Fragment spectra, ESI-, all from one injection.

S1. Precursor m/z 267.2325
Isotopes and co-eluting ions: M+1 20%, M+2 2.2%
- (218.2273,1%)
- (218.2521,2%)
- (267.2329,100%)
Composition C17H31O2-; not identified further. May be an in-source fragment. RT 546 s. CE 40.

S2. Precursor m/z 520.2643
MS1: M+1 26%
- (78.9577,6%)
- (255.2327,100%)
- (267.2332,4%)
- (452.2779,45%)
A weak lead: LPE 16:0, C21H44NO7P, [M-H+HCOONa]-. This ion alone may not settle the call. RT 547 s. CE 40.
Annotated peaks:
- 452.2779 C21H43NO7P- (loss of CHNaO2)
- 267.2332 C17H31O2-
- 255.2327 C16H31O2-
- 78.9577 O3P-

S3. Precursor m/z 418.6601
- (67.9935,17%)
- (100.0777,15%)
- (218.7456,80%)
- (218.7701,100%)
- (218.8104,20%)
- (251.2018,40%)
Reads as inorganic or metal-containing ion. RT 547 s. CE 40.

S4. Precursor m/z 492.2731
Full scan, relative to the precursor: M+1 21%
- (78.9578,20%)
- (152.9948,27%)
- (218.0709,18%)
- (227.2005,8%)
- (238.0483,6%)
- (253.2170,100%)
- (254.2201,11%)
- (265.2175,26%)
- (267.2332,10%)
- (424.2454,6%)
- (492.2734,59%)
Likely the lipid PE 18:1 (C23H44NO8P, [M-H]-). RT 546 s. CE 40.
Annotated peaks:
- 492.2734 C23H43NO8P- (precursor)
- 424.2454 C19H39NO7P- (loss of C4H4O)
- 267.2332 C17H31O2-
- 265.2175 C17H29O2-
- 253.2170 C16H29O2-
- 227.2005 C14H27O2-
- 152.9948 C3H6O5P-
- 78.9578 O3P-

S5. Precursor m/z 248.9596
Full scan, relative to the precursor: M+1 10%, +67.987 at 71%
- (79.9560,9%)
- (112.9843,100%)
Likely salt cluster ion: C4O4F6Na-. May be an in-source fragment. RT 548 s. CE 40.

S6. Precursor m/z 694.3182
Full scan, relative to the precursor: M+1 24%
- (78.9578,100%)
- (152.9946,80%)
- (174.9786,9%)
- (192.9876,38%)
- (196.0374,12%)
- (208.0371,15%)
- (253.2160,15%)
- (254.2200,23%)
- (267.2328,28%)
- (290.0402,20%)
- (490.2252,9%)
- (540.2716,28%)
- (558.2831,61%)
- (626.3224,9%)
Likely formula C28H54NO12P ([M-H+HCOONa]-, ion C29H54NNaO14P-). This ion alone may not settle the call. RT 547 s. CE 40.
Annotated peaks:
- 267.2328 C17H31O2-
- 253.2160 C16H29O2-
- 192.9876 C3H7NaO6P-
- 174.9786 C5H4O5P-
- 78.9578 O3P-

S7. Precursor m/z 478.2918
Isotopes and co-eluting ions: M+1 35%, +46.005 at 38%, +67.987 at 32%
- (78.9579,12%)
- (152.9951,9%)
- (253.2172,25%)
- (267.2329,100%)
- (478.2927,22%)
Likely formula C23H46NO7P ([M-H]-, ion C23H45NO7P-). Class: Glycerophospholipids. RT 549 s. CE 40.
Chance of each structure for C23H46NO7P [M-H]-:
- CCCCCCCC=CCCCCCCCC(=O)OCC(O)COP(=O)(O)OCCNC (in silico): 0.13
- CCCCCCC1CC1CCCCCCCC(=O)OCC(O)COP(=O)(O)OCCNC (in silico): 0.03
- something else: 0.84
Annotated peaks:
- 478.2927 C23H45NO7P- (precursor)
- 267.2329 C17H31O2-
- 253.2172 C16H29O2-
- 152.9951 C3H6O5P-
- 78.9579 O3P-

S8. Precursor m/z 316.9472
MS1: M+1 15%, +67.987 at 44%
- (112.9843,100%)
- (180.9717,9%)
Likely salt cluster ion: C5HO6F6Na2-. RT 547 s. CE 40.

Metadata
Organism: Edwardsiella tarda
Acquired on: Agilent 6470A
Time: 5 h
Medium: M9 minimal medium
Material: Bacterial cells
Treatment: control (no arginine)
Strain: ATCC 15947
Sample: chromatography: Normal phase; Agilent ZORBAX Eclipse Plus C18 (100 x 2.1 mm, 3.5 µm)
Data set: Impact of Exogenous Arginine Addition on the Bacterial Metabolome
